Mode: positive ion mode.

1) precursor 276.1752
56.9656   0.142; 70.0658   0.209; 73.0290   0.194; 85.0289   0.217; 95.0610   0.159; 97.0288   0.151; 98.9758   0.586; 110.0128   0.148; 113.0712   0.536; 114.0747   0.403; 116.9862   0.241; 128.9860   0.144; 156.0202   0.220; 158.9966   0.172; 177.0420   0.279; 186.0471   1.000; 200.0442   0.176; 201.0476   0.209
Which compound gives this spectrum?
Reads as inorganic or metal-containing ion. This scan alone may not settle the call. Estimated probability 0.78. RT = 16 s

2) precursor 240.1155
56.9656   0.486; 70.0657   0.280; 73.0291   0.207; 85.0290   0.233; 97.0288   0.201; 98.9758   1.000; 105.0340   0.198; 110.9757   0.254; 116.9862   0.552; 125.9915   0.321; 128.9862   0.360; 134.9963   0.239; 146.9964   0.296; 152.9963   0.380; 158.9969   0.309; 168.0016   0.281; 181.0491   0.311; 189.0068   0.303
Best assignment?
Reads as metal adduct ion. Estimated probability 0.70. RT = 19 s

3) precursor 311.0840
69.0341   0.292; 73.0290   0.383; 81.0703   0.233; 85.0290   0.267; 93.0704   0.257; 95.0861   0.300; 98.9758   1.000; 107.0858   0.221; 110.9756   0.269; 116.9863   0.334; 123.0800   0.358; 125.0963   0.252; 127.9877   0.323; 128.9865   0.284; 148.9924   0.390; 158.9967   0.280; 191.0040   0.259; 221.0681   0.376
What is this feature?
Reads as metal adduct ion. Estimated probability 0.62. RT = 14 s

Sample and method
Source given for the study: chemicals
MS platform: Q Exactive Plus
Study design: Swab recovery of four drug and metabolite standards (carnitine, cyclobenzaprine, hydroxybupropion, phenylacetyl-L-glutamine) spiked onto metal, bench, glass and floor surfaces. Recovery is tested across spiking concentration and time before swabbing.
This injection: time: 45 min; dose: 0.1 uM; setting: Floor surface; material: carnitine
Project: Swabbing Project Massive Documents data
Tags: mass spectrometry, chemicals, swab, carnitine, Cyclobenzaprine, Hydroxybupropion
